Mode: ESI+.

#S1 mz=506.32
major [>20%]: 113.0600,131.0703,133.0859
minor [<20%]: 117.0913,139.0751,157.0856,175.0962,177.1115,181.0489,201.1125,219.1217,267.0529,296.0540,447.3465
Low-mass fragments fit 133.0859 C6H13O3+, 131.0703 C6H11O3+, 117.0913 C6H13O2+, 113.0600 C6H9O2+. Formula: undetermined. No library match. RT = 2.5 min

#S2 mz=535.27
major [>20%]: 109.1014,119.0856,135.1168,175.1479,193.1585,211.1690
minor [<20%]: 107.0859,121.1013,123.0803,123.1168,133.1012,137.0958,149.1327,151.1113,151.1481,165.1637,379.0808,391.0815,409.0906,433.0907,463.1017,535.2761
Low-mass fragments fit 151.1481 C11H19+, 149.1327 C11H17+, 135.1168 C10H15+, 133.1012 C10H13+, 123.0803 C8H11O+, 121.1013 C9H13+, 119.0856 C9H11+, 109.1014 C8H13+, 107.0859 C8H11+. Formula: undetermined. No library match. RT = 2.6 min

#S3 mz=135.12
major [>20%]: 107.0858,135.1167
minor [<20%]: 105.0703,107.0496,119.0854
Formula: undetermined. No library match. RT = 2.8 min

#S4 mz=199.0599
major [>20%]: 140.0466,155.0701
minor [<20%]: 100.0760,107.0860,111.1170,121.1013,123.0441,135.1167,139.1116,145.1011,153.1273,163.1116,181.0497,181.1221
Low-mass fragments fit 123.0441 C7H7O2+. Formula: undetermined. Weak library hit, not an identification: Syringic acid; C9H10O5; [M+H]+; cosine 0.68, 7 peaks. RT = 3.0 min

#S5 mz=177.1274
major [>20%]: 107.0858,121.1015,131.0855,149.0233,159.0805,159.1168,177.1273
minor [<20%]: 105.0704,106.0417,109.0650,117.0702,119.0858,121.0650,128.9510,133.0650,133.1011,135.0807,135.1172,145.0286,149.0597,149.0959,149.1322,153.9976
Low-mass fragments fit 159.1168 C12H15+, 149.1322 C11H17+, 135.1172 C10H15+, 135.0807 C9H11O+, 133.1011 C10H13+, 131.0855 C10H11+, 121.1015 C9H13+, 121.0650 C8H9O+, 119.0858 C9H11+, 117.0702 C9H9+, 109.0650 C7H9O+, 107.0858 C8H11+, 105.0704 C8H9+. Formula: undetermined. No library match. RT = 3.0 min

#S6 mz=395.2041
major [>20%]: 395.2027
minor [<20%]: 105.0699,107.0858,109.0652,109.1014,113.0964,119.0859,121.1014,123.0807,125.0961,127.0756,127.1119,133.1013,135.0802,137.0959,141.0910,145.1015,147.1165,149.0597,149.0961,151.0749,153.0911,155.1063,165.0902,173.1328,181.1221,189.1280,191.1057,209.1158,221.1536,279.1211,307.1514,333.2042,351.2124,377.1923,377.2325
Low-mass fragments fit 173.1328 C13H17+, 149.0961 C10H13O+, 147.1165 C11H15+, 145.1015 C11H13+, 141.0910 C8H13O2+, 137.0959 C9H13O+, 133.1013 C10H13+, 127.1119 C8H15O+, 127.0756 C7H11O2+, 125.0961 C8H13O+, 123.0807 C8H11O+, 121.1014 C9H13+, 119.0859 C9H11+, 113.0964 C7H13O+, 109.1014 C8H13+, 109.0652 C7H9O+, 107.0858 C8H11+, 105.0699 C8H9+. Formula: undetermined. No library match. RT = 3.0 min

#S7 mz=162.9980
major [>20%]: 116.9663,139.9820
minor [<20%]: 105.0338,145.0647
Reads as inorganic or metal-containing ion. RT = 3.0 min

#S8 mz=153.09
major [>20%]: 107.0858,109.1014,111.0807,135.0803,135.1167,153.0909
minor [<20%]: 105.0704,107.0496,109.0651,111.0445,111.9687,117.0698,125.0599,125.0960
Low-mass fragments fit 135.0803 C9H11O+, 125.0960 C8H13O+, 125.0599 C7H9O2+, 111.0807 C7H11O+, 111.0445 C6H7O2+, 109.1014 C8H13+, 109.0651 C7H9O+, 107.0858 C8H11+, 107.0496 C7H7O+, 105.0704 C8H9+. Formula: undetermined. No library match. RT = 3.1 min

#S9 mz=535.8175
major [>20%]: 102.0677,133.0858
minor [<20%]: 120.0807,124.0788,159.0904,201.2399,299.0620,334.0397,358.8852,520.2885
Low-mass fragments fit 133.0858 C6H13O3+, 120.0807 C8H10N+. Formula: undetermined. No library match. RT = 3.2 min

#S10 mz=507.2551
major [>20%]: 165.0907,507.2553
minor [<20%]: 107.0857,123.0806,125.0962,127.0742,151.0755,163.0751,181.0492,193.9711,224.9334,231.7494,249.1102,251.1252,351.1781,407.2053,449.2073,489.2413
Low-mass fragments fit 125.0962 C8H13O+, 123.0806 C8H11O+, 107.0857 C8H11+. Formula: undetermined. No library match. RT = 3.3 min

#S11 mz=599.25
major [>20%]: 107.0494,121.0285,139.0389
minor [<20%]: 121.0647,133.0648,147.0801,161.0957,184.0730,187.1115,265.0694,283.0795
Low-mass fragments fit 139.0389 C7H7O3+, 107.0494 C7H7O+. Formula: undetermined. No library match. RT = 3.4 min

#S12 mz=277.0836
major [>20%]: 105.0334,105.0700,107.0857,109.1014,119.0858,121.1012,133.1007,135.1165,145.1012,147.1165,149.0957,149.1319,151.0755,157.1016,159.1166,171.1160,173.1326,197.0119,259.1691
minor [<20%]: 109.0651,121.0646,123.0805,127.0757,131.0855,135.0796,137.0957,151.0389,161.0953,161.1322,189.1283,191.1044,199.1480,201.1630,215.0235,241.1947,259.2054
Low-mass fragments fit 157.1016 C12H13+, 135.1165 C10H15+, 133.1007 C10H13+, 131.0855 C10H11+, 127.0757 C7H11O2+, 123.0805 C8H11O+, 121.1012 C9H13+, 119.0858 C9H11+, 109.1014 C8H13+, 109.0651 C7H9O+, 107.0857 C8H11+, 105.0700 C8H9+. Formula: undetermined. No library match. RT = 3.5 min

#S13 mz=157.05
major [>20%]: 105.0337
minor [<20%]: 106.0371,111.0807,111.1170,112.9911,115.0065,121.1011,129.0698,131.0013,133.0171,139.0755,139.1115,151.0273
Formula: undetermined. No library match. RT = 3.5 min

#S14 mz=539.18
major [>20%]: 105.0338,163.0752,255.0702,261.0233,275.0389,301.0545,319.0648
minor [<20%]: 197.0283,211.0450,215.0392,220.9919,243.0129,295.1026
Formula: undetermined. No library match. RT = 3.6 min

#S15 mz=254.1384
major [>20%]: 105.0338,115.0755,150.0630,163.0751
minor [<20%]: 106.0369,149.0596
Low-mass fragments fit 115.0755 C6H11O2+. Formula: undetermined. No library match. RT = 3.7 min

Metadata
Organisms in the study include: Homo sapiens, Felis catus
MS platform: qExactive
This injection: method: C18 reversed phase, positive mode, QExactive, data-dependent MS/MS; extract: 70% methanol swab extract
Project: Fermentation Festival Samples GNPS
Tags: Fermentation
